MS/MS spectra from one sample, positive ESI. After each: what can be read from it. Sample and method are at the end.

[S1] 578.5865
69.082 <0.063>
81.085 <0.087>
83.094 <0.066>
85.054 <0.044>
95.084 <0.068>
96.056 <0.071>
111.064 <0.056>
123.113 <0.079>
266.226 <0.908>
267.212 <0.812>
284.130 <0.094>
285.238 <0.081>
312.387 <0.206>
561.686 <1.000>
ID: Tentative composition C38H76NO2+. This scan alone may not settle the call. Elutes at 30.5 min.

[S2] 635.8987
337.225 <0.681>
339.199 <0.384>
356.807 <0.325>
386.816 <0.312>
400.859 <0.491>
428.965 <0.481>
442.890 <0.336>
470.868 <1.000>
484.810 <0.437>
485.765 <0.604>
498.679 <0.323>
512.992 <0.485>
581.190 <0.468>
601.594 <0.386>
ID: Likely inorganic or metal-containing ion. Elutes at 30.5 min.

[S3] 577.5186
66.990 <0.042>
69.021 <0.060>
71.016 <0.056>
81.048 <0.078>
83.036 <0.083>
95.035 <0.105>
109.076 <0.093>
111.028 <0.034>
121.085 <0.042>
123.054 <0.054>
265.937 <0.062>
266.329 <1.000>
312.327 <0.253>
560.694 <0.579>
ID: Composition C37H69O4+; not identified further. This scan alone may not settle the call. Much of the strong signal is not assigned to this ion. Elutes at 30.5 min.

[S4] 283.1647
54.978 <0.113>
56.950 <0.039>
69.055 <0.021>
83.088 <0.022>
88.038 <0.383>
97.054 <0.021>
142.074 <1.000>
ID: Tentative composition C14H23N2O4+. This scan alone may not settle the call. Elutes at 30.6 min.
Ranked candidates for C7H11NO2 [2M+H]+: 1-morpholin-4-ylprop-2-en-1-one, C=CC(=O)N1CCOCC1 (0.24); none of these (0.76)

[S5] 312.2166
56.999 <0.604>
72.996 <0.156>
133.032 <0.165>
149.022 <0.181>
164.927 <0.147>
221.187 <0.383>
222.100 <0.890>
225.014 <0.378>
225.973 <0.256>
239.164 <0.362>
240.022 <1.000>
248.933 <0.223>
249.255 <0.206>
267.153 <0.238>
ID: No formula scored well. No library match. Elutes at 30.6 min.

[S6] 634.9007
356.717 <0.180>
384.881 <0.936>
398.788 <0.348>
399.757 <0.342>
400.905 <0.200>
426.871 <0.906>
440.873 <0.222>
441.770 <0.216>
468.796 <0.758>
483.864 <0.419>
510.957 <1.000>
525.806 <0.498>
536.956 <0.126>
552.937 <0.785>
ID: Likely inorganic or metal-containing ion. Elutes at 30.6 min.

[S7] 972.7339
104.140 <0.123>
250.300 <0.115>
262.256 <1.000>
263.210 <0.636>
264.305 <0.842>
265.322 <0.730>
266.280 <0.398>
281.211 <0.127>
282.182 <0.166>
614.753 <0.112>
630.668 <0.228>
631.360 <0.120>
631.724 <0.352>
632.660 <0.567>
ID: Composition C54H102NO13+; not identified further. This scan alone may not settle the call. Much of the strong signal is not assigned to this ion. Elutes at 30.6 min.

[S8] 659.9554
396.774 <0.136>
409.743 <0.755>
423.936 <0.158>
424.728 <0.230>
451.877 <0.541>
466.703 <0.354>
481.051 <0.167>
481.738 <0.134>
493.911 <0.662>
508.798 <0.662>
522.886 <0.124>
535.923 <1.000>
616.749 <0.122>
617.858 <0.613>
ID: Likely inorganic or metal-containing ion. Elutes at 30.6 min.

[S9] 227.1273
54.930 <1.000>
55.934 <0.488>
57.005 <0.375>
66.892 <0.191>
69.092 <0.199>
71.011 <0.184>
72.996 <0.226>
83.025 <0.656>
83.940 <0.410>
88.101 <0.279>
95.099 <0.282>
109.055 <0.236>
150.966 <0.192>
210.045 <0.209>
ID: Tentative composition C12H19O4+. This scan alone may not settle the call. Much of the strong signal is not assigned to this ion. Elutes at 30.6 min.

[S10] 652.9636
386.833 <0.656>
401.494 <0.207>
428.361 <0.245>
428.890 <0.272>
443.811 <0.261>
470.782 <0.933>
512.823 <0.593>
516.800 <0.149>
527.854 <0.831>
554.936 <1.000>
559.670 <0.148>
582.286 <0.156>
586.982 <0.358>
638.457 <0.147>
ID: Likely inorganic or metal-containing ion. This scan alone may not settle the call. Elutes at 30.6 min.

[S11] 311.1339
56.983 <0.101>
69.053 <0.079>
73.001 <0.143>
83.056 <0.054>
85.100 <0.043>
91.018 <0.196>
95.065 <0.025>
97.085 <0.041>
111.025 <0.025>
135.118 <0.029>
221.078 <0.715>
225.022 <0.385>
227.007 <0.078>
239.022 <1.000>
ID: Likely siloxane background ion. This scan alone may not settle the call. Elutes at 30.6 min.

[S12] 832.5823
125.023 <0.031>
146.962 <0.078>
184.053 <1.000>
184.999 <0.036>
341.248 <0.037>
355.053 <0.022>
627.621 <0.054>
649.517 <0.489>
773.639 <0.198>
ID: Tentative composition C46H84NNaO8P+. Elutes at 30.6 min.

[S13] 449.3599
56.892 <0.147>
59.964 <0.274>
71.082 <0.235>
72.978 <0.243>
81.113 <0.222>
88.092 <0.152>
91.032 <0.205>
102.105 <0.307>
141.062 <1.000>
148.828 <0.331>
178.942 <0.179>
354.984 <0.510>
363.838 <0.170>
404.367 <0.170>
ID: Composition C26H50NaO4+; not identified further. This ion alone may not settle the call. Much of the strong signal is not assigned to this ion. Elutes at 30.7 min.

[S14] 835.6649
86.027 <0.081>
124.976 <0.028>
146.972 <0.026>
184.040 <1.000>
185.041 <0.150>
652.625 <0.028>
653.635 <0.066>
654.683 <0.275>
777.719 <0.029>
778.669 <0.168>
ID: C47H93N2NaO6P+; most likely C47H93N2O6P as [M+Na]+. No structure assigned. Likely class: Sphingolipids. This scan alone may not settle the call. Elutes at 30.6 min.

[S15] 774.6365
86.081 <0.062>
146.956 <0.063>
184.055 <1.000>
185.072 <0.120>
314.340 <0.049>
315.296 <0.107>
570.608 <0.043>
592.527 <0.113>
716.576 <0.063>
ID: Tentative composition C44H89NO7P+. This scan alone may not settle the call. Much of the strong signal is not assigned to this ion. Elutes at 30.5 min.

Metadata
Species: Homo sapiens
Acquired on: Orbitrap Eclipse
Study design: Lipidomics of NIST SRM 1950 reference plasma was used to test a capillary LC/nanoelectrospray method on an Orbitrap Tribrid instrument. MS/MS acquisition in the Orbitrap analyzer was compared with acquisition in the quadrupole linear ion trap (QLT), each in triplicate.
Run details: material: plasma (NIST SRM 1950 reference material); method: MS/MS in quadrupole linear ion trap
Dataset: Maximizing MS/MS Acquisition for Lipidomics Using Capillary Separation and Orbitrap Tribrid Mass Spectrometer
Keywords: lipidomics, nanoLC, tribrid instrument
